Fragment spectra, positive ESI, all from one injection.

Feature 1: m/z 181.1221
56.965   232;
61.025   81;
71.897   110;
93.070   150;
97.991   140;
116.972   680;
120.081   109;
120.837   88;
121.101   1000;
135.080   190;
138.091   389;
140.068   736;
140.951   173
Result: Losses from the precursor: C2H6O to 135.080, C2H4O2 to 121.101. Low-mass fragments fit 138.091 C8H12NO+, 135.080 C9H11O+, 121.101 C9H13+, 120.081 C8H10N+, 93.070 C7H9+. No formula scored well. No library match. It comes off at 162 s.

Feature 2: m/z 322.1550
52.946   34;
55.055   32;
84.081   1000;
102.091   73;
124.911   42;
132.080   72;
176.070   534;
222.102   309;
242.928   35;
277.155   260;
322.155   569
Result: Formula candidates: C19H20N3O2+ (73% of fragment height). The first would be C19H19N3O2 as [M+H]+. Under C19H20N3O2+: assigned ions: 222.102 C14H12N3+, 176.070 C10H10NO2+, 132.080 C9H10N+, 102.091 C5H12NO+, 84.081 C5H10N+. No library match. It comes off at 159 s.

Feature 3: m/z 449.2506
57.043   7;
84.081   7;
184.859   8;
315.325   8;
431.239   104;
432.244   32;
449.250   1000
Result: Composition C23H38NaO7+; not identified further. This scan alone may not settle the call. (p = 0.94). It comes off at 165 s.
Assigned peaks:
431.239: C23H36NaO6+ (loss of H2O)
449.250: C23H38NaO7+ precursor

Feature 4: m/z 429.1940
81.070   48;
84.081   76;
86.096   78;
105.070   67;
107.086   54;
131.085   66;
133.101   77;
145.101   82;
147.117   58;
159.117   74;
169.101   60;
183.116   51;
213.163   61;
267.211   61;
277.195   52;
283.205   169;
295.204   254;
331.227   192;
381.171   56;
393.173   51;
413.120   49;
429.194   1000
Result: Losses from the precursor: 2 H2O to 393.173. Low-mass fragments fit 169.101 C13H13+, 159.117 C12H15+, 147.117 C11H15+, 145.101 C11H13+, 133.101 C10H13+, 131.085 C10H11+, 107.086 C8H11+, 105.070 C8H9+, 86.096 C5H12N+, 84.081 C5H10N+, 81.070 C6H9+. Possible markers: 86.096 (leucine or isoleucine immonium), 84.081 (lysine or pipecolate immonium). No formula scored well. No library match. It comes off at 166 s.

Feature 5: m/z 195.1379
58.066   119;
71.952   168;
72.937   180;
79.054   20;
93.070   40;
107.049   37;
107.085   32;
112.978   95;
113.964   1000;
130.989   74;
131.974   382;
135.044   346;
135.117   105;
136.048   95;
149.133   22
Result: Likely formula C12H18O2 ([M+H]+, ion C12H19O2+). Much of the strong signal is not assigned to this ion. It comes off at 162 s.

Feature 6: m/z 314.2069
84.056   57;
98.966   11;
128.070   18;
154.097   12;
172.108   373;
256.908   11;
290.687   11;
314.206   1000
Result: Likely formula C15H27N3O4 ([M+H]+, ion C15H28N3O4+). (p = 0.73). It comes off at 168 s.
Assigned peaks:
84.056: C3H6N3+
128.070: C6H10NO2+ (loss of C9H18N2O2)
172.108: C7H14N3O2+ (loss of C8H14O2)
314.206: C15H28N3O4+ precursor
Chance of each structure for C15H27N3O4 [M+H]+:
CC(C)=CCCC(C(=O)O)C1CN(CC(O)CCO)C(=N)N1: 0.45
CC(C)CC1CC(C(=O)O)C2CN(CC(O)CCO)C(=N)N12 (in silico): 0.03
not listed: 0.52

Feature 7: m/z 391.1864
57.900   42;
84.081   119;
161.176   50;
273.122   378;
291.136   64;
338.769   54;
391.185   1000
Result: Low-mass fragments fit 161.176 C7H21N4+, 84.081 C5H10N+. Possible markers: 84.081 (lysine or pipecolate immonium). No formula scored well. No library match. It comes off at 159 s.

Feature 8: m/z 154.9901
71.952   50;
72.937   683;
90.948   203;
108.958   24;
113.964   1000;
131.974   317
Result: Reads as inorganic or metal-containing ion. (p = 0.80). It comes off at 165 s.

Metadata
Organism: Rattus
Mass spectrometer: Q Exactive
Preparation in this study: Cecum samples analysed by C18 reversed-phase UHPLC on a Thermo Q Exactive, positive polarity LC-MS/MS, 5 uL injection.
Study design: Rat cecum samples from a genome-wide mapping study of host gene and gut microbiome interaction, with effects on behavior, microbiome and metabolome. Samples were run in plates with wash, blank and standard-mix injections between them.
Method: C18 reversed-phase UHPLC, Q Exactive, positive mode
Material: cecum
Project: SEED - Rat Cecum
Tags: SEED, CMI, rat, cecum
